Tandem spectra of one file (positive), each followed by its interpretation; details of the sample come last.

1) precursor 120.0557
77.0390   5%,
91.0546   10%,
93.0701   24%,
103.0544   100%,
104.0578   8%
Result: Ion formula C6H6N3+; adduct and structure open. The spectrum may be mixed. Retention 103 s. Energy setting: 40.

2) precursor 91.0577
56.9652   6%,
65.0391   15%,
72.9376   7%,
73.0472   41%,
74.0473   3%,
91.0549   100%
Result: Likely siloxane background ion. The spectrum may be mixed. Retention 102 s. Energy setting: 40.

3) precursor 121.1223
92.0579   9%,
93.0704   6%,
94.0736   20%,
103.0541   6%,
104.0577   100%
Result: No confident match or formula. The spectrum may be mixed. Retention 102 s. Energy setting: 40.

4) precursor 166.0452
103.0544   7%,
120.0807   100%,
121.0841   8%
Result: Fragments with one fitting formula: 103.0544 C8H7+. The spectrum may be mixed. Retention 103 s. Energy setting: 40.

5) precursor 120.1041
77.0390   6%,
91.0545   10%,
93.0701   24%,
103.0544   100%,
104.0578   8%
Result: Unknown. The spectrum may be mixed. Retention 102 s. Energy setting: 40.

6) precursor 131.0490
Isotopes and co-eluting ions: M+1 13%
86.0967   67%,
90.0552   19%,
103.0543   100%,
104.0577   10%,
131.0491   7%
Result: Precursor loses CO to 103.0543. Fragments with one fitting formula: 103.0543 C8H7+. Retention 102 s. Energy setting: 40.

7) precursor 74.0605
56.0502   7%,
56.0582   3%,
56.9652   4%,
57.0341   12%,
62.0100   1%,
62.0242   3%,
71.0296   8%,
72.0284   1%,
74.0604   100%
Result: C3H8NO+; most likely C3H7NO as [M+H]+. No structure assigned. Retention 103 s. Energy setting: 40.

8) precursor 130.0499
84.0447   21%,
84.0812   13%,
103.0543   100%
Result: Tentatively Pyroglutamic acid, O=C1CCC(C(=O)O)N1 (C5H7NO3, [M+H]+). Much of the strong signal is not assigned to this ion. The spectrum may be mixed. Retention 102 s. Energy setting: 40.

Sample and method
Organism or sample type: Homo sapiens
Instrument: Thermo Orbitrap Exploris 120
Preparation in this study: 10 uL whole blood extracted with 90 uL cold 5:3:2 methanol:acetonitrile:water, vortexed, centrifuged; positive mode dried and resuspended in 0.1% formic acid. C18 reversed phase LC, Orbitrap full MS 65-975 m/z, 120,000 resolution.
Method: positive ion mode, C18
Material: whole blood
Run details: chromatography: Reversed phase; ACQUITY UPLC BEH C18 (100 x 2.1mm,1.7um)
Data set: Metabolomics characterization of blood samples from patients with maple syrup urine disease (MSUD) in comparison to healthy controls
